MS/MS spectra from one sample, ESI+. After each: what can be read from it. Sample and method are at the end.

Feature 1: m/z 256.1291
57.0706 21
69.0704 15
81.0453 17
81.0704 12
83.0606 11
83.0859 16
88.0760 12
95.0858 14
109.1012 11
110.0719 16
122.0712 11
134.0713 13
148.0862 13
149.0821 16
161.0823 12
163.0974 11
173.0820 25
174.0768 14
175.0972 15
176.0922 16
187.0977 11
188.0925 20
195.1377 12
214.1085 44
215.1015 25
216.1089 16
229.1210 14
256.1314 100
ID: Losses from the precursor: C6H10O4 to 110.0719. Low-mass fragments fit 161.0823 C8H9N4+, 149.0821 C7H9N4+, 134.0713 C7H8N3+, 122.0712 C6H8N3+, 110.0719 C5H8N3+, 109.1012 C8H13+, 95.0858 C7H11+, 88.0760 C4H10NO+, 83.0859 C6H11+, 83.0606 C4H7N2+, 81.0704 C6H9+, 81.0453 C4H5N2+, 69.0704 C5H9+. Often a marker: 110.0719 (histidine immonium); isomers are possible. Retention 684 s.

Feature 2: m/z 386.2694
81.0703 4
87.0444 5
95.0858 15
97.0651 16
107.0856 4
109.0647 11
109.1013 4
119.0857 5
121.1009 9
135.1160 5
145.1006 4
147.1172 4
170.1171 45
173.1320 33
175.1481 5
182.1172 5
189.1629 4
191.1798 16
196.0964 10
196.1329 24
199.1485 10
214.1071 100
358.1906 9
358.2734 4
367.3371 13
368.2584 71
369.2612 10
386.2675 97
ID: C24H36NO3+; most likely C24H35NO3 as [M+H]+. No structure assigned. (p = 0.90). Retention 684 s.
Fragment ions: 87.0444: C4H7O2+; 95.0858: C7H11+; 97.0651: C6H9O+; 109.0647: C7H9O+; 119.0857: C9H11+; 121.1009: C9H13+; 145.1006: C11H13+; 170.1171: C9H16NO2+; 173.1320: C13H17+; 175.1481: C13H19+; 182.1172: C10H16NO2+; 191.1798: C14H23+; 196.0964: C10H14NO3+; 196.1329: C11H18NO2+; 199.1485: C15H19+; 358.2734: C23H36NO2+ (CO lost); 368.2584: C24H34NO2+ (H2O lost); 386.2675: C24H36NO3+ (precursor)

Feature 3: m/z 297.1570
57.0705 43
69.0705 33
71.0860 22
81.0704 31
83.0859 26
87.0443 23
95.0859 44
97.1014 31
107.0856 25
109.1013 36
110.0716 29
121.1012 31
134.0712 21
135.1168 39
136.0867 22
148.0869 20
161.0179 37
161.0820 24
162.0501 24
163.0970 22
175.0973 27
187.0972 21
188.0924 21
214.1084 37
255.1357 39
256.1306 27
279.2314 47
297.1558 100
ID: Low-mass fragments fit 163.0970 C7H15O4+, 161.0820 C8H9N4+, 148.0869 C8H10N3+, 136.0867 C7H10N3+, 135.1168 C10H15+, 134.0712 C7H8N3+, 121.1012 C9H13+, 110.0716 C5H8N3+, 109.1013 C8H13+, 107.0856 C8H11+, 97.1014 C7H13+, 95.0859 C7H11+, 87.0443 C4H7O2+, 83.0859 C6H11+, 81.0704 C6H9+, 71.0860 C5H11+, 69.0705 C5H9+, 57.0705 C4H9+. Often a marker: 110.0716 (histidine immonium); isomers are possible. Retention 686 s.

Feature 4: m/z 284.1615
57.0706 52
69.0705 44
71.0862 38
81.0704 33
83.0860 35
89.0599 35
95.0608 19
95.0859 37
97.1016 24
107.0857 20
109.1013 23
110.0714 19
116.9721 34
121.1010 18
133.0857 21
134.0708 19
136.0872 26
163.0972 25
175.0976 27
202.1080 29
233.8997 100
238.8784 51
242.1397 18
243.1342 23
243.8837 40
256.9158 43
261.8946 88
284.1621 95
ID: Best ion formula, uncertain: C16H23NNaO2+. Another ion of the same compound would help confirm this. (p = 0.76). Retention 687 s.
Fragment ions: 57.0706: C4H9+; 69.0705: C5H9+; 71.0862: C5H11+; 81.0704: C6H9+; 83.0860: C6H11+; 95.0859: C7H11+; 97.1016: C7H13+; 107.0857: C8H11+; 109.1013: C8H13+; 121.1010: C9H13+; 284.1621: C16H23NNaO2+ (precursor)

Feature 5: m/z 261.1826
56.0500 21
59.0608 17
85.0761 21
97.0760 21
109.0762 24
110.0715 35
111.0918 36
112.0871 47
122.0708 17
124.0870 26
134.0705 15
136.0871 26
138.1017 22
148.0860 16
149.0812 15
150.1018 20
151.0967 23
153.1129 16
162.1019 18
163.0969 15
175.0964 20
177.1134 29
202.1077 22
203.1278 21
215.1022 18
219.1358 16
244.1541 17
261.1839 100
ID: Losses from the precursor: C3H6 to 219.1358. Low-mass fragments fit 163.0969 C7H15O4+, 151.0967 C6H15O4+, 149.0812 C6H13O4+, 136.0871 C7H10N3+, 124.0870 C6H10N3+, 112.0871 C5H10N3+, 111.0918 C6H11N2+, 110.0715 C5H8N3+, 97.0760 C5H9N2+, 85.0761 C4H9N2+, 59.0608 C2H7N2+, 56.0500 C3H6N+. Often a marker: 110.0715 (histidine immonium); isomers are possible. Tentative formulas, best first: C13H21N6+, score 0.42. Retention 688 s.

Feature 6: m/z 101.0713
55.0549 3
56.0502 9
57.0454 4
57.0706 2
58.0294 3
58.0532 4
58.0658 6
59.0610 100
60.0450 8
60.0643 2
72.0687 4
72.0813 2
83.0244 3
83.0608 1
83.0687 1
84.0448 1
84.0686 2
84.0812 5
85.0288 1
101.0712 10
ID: C4H9N2O+; most likely C4H8N2O as [M+H]+. No structure assigned. (p = 0.81). Retention 688 s.
Fragment ions: 56.0502: C3H6N+ (CH3NO lost); 58.0658: C3H8N+ (HNCO lost); 59.0610: C2H7N2+ (C2H2O lost); 60.0450: C2H6NO+ (C2H3N lost); 101.0712: C4H9N2O+ (precursor)

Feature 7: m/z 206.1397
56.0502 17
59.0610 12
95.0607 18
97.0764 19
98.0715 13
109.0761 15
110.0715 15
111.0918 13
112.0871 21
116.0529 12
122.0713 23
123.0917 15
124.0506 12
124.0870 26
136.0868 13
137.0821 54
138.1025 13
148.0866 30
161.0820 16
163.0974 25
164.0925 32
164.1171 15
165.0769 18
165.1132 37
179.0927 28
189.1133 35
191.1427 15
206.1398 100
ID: Best ion formula, uncertain: C10H16N5+. (p = 0.88). Retention 689 s.
Fragment ions: 56.0502: C3H6N+; 59.0610: C2H7N2+; 95.0607: C5H7N2+; 97.0764: C5H9N2+; 98.0715: C4H8N3+; 109.0761: C6H9N2+ (C4H7N3 lost); 110.0715: C5H8N3+ (C5H8N2 lost); 111.0918: C6H11N2+ (C4H5N3 lost); 112.0871: C5H10N3+ (C5H6N2 lost); 122.0713: C6H8N3+ (C4H8N2 lost); 123.0917: C7H11N2+ (C3H5N3 lost); 124.0870: C6H10N3+ (C4H6N2 lost); 136.0868: C7H10N3+ (C3H6N2 lost); 137.0821: C6H9N4+ (C4H7N lost); 138.1025: C7H12N3+ (C3H4N2 lost); 148.0866: C8H10N3+ (C2H6N2 lost); 161.0820: C8H9N4+ (C2H7N lost); 163.0974: C8H11N4+ (C2H5N lost); 164.0925: C7H10N5+ (C3H6 lost); 165.1132: C8H13N4+ (C2H3N lost); 189.1133: C10H13N4+ (NH3 lost); 206.1398: C10H16N5+ (precursor)

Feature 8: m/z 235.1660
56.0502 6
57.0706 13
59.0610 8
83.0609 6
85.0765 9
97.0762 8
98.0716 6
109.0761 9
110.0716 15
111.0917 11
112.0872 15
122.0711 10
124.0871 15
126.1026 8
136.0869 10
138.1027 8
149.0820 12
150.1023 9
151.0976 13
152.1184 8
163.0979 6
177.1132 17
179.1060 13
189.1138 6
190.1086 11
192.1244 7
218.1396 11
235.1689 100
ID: Losses from the precursor: NH3 to 218.1396, C2H7N to 190.1086. Low-mass fragments fit 163.0979 C8H11N4+, 152.1184 C8H14N3+, 150.1023 C8H12N3+, 149.0820 C7H9N4+, 138.1027 C7H12N3+, 136.0869 C7H10N3+, 126.1026 C6H12N3+, 124.0871 C6H10N3+, 122.0711 C6H8N3+, 112.0872 C5H10N3+, 110.0716 C5H8N3+, 98.0716 C4H8N3+, 85.0765 C4H9N2+, 59.0610 C2H7N2+. Often a marker: 110.0716 (histidine immonium); isomers are possible. Tentative formulas, best first: C11H19N6+, score 0.48. Retention 689 s.

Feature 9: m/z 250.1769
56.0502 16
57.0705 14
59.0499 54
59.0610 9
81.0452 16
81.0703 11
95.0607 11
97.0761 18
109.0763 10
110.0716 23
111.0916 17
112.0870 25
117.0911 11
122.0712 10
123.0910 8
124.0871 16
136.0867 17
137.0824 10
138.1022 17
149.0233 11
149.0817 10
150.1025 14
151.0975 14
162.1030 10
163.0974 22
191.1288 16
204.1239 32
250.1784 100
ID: Best ion formula, uncertain: C13H25NNaO2+. Another ion of the same compound would help confirm this. (p = 0.69). Retention 691 s.
Fragment ions: 56.0502: C3H6N+; 57.0705: C4H9+; 59.0499: C3H7O+; 81.0703: C6H9+; 117.0911: C6H13O2+; 250.1784: C13H25NNaO2+ (precursor)

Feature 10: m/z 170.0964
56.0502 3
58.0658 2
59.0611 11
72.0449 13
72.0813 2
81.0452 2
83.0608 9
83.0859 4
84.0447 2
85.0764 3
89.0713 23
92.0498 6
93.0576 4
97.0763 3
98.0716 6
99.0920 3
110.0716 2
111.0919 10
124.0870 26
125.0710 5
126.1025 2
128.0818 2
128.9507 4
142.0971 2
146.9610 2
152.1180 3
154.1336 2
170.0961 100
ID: Best ion formula, uncertain: C12H12N+. Retention 692 s.

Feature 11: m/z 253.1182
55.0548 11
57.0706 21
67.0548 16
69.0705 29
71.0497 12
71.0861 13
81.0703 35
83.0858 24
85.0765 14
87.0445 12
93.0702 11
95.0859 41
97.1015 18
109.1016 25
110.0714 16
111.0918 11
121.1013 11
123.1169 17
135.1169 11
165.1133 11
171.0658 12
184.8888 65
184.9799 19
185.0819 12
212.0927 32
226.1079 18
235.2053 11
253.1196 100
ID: Best ion formula, uncertain: C12H17N2O4+. This spectrum alone may not be enough to confirm it. (p = 0.78). Retention 693 s.
Fragment ions: 55.0548: C4H7+; 57.0706: C4H9+; 67.0548: C5H7+; 69.0705: C5H9+; 71.0497: C4H7O+; 71.0861: C5H11+; 81.0703: C6H9+; 83.0858: C6H11+; 85.0765: C4H9N2+; 87.0445: C4H7O2+; 93.0702: C7H9+; 95.0859: C7H11+; 97.1015: C7H13+; 109.1016: C8H13+; 111.0918: C6H11N2+; 121.1013: C9H13+; 123.1169: C9H15+; 135.1169: C10H15+; 171.0658: C8H11O4+ (C4H6N2 lost); 185.0819: C9H13O4+ (C3H4N2 lost); 212.0927: C10H14NO4+ (C2H3N lost); 226.1079: C11H16NO4+ (HCN lost); 253.1196: C12H17N2O4+ (precursor)

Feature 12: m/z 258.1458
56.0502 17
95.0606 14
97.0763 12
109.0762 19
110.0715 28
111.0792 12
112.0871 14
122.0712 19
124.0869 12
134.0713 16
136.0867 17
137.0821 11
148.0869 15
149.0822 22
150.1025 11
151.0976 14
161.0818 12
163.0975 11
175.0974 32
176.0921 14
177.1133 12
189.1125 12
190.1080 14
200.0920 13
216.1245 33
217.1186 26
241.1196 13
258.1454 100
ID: Best ion formula, uncertain: C12H16N7+. Another ion of the same compound would help confirm this. (p = 0.79). Retention 696 s.
Fragment ions: 56.0502: C3H6N+; 95.0606: C5H7N2+; 97.0763: C5H9N2+; 109.0762: C6H9N2+; 110.0715: C5H8N3+; 112.0871: C5H10N3+; 122.0712: C6H8N3+; 124.0869: C6H10N3+; 134.0713: C7H8N3+; 136.0867: C7H10N3+; 137.0821: C6H9N4+; 148.0869: C8H10N3+; 149.0822: C7H9N4+; 150.1025: C8H12N3+; 151.0976: C7H11N4+; 161.0818: C8H9N4+ (C4H7N3 lost); 163.0975: C8H11N4+ (C4H5N3 lost); 175.0974: C9H11N4+ (C3H5N3 lost); 216.1245: C11H14N5+ (CH2N2 lost); 241.1196: C12H13N6+ (NH3 lost); 258.1454: C12H16N7+ (precursor)

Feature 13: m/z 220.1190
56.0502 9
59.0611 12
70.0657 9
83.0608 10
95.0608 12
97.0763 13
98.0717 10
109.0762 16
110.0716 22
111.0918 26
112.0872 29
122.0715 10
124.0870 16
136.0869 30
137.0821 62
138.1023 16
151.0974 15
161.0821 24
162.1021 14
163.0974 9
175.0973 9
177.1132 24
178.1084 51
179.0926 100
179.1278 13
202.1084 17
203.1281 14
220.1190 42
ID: Best ion formula, uncertain: C10H14N5O+. (p = 0.69). Retention 698 s.
Fragment ions: 56.0502: C3H6N+; 59.0611: C2H7N2+; 70.0657: C4H8N+; 83.0608: C4H7N2+; 95.0608: C5H7N2+; 97.0763: C5H9N2+; 98.0717: C4H8N3+; 109.0762: C6H9N2+; 110.0716: C5H8N3+; 111.0918: C6H11N2+; 112.0872: C5H10N3+; 122.0715: C6H8N3+ (C4H6N2O lost); 124.0870: C6H10N3+ (C4H4N2O lost); 136.0869: C7H10N3+ (C3H4N2O lost); 137.0821: C6H9N4+ (C4H5NO lost); 138.1023: C7H12N3+ (C3H2N2O lost); 151.0974: C7H11N4+ (C3H3NO lost); 161.0821: C8H9N4+ (C2H5NO lost); 162.1021: C9H12N3+ (CH2N2O lost); 163.0974: C8H11N4+ (C2H3NO lost); 175.0973: C9H11N4+ (CH3NO lost); 178.1084: C8H12N5+ (C2H2O lost); 179.0926: C8H11N4O+ (C2H3N lost); 202.1084: C10H12N5+ (H2O lost); 220.1190: C10H14N5O+ (precursor)

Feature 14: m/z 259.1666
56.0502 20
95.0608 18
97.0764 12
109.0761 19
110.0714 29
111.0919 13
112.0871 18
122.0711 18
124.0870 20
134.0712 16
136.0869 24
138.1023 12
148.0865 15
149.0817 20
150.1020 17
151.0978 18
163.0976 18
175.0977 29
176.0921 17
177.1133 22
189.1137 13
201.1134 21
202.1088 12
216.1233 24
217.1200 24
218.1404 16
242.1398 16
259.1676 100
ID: Best ion formula, uncertain: C13H19N6+. Another ion of the same compound would help confirm this. (p = 0.79). Retention 699 s.
Fragment ions: 56.0502: C3H6N+; 95.0608: C5H7N2+; 97.0764: C5H9N2+; 109.0761: C6H9N2+; 110.0714: C5H8N3+; 111.0919: C6H11N2+; 112.0871: C5H10N3+; 122.0711: C6H8N3+; 124.0870: C6H10N3+; 134.0712: C7H8N3+; 136.0869: C7H10N3+; 138.1023: C7H12N3+; 148.0865: C8H10N3+; 149.0817: C7H9N4+; 150.1020: C8H12N3+; 151.0978: C7H11N4+; 163.0976: C8H11N4+ (C5H8N2 lost); 175.0977: C9H11N4+ (C4H8N2 lost); 189.1137: C10H13N4+ (C3H6N2 lost); 201.1134: C11H13N4+ (C2H6N2 lost); 202.1088: C10H12N5+ (C3H7N lost); 217.1200: C10H13N6+ (C3H6 lost); 218.1404: C11H16N5+ (C2H3N lost); 242.1398: C13H16N5+ (NH3 lost); 259.1676: C13H19N6+ (precursor)

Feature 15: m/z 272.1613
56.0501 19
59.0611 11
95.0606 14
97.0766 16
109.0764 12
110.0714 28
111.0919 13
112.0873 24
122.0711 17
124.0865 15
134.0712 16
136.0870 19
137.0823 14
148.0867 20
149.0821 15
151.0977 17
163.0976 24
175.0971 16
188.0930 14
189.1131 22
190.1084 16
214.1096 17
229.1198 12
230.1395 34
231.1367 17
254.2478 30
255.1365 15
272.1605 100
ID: Losses from the precursor: NH3 to 255.1365. Low-mass fragments fit 151.0977 C7H11N4+, 149.0821 C7H9N4+, 137.0823 C6H9N4+, 136.0870 C7H10N3+, 122.0711 C6H8N3+, 112.0873 C5H10N3+, 111.0919 C6H11N2+, 110.0714 C5H8N3+, 109.0764 C6H9N2+, 97.0766 C5H9N2+, 95.0606 C5H7N2+, 56.0501 C3H6N+. Often a marker: 110.0714 (histidine immonium); isomers are possible. Retention 699 s.

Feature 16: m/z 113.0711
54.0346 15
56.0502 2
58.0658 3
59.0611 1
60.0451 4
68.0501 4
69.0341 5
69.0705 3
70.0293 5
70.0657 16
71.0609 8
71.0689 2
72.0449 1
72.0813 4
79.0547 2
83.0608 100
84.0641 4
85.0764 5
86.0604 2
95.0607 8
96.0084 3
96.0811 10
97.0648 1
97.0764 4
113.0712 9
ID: C5H9N2O+; most likely C5H8N2O as [M+H]+. No structure assigned. (p = 0.77). Retention 700 s.
Fragment ions: 54.0346: C3H4N+ (C2H5NO lost); 69.0341: C4H5O+ (CH4N2 lost); 70.0293: C3H4NO+ (C2H5N lost); 70.0657: C4H8N+ (HNCO lost); 71.0609: C3H7N2+ (C2H2O lost); 83.0608: C4H7N2+ (CH2O lost); 85.0764: C4H9N2+ (CO lost); 95.0607: C5H7N2+ (H2O lost); 113.0712: C5H9N2O+ (precursor)

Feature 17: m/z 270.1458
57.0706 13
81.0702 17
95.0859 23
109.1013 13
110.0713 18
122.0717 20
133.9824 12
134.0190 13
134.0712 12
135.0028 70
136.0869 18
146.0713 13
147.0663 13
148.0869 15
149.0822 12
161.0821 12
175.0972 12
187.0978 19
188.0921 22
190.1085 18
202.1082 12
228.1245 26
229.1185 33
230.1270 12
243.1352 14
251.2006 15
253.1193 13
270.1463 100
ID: Losses from the precursor: NH3 to 253.1193, HCN to 243.1352. Low-mass fragments fit 161.0821 C8H9N4+, 149.0822 C7H9N4+, 148.0869 C8H10N3+, 136.0869 C7H10N3+, 134.0712 C7H8N3+, 122.0717 C6H8N3+, 110.0713 C5H8N3+, 109.1013 C8H13+, 95.0859 C7H11+, 81.0702 C6H9+. Often a marker: 110.0713 (histidine immonium); isomers are possible. Retention 701 s.

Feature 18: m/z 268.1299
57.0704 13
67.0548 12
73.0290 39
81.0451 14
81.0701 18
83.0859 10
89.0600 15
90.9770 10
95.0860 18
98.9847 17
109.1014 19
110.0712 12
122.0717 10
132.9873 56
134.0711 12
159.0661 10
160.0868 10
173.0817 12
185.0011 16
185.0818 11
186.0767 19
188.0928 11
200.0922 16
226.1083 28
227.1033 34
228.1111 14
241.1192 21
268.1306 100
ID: Losses from the precursor: HCN to 241.1192, C6H10O4 to 122.0717. Low-mass fragments fit 160.0868 C9H10N3+, 134.0711 C7H8N3+, 122.0717 C6H8N3+, 110.0712 C5H8N3+, 109.1014 C8H13+, 95.0860 C7H11+, 89.0600 C4H9O2+, 83.0859 C6H11+, 81.0701 C6H9+, 81.0451 C4H5N2+, 73.0290 C3H5O2+, 67.0548 C5H7+, 57.0704 C4H9+. Often a marker: 110.0712 (histidine immonium), 89.0600 (polyethylene glycol unit); isomers are possible. Retention 702 s.

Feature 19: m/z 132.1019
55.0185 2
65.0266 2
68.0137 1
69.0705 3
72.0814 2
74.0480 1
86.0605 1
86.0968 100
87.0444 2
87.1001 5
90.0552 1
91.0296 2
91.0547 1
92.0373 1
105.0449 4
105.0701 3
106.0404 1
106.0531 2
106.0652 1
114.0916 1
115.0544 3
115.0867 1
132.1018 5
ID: [M+H]+ of C6H13NO2; a weak lead is Leucine, CC(C)CC(N)C(=O)O or something close to it. Class: Carboxylic acids and derivatives. (p = 0.53). Retention 703 s.
Possible structures for C6H13NO2 [M+H]+ (probability): 53% Leucine, CC(C)CC(N)C(=O)O; 5% Isoleucine, CCC(C)C(N)C(=O)O; 42% something else
Fragment ions: 86.0968: C5H12N+ (CH2O2 lost); 132.1018: C6H14NO2+ (precursor)

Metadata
Instrument: Q Exactive
Preparation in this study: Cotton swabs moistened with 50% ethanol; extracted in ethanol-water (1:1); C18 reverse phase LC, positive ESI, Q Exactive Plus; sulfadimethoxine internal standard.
Run type: standard
Method: C18 positive ESI Q Exactive Plus
Study: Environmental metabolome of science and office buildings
Keywords: built environment
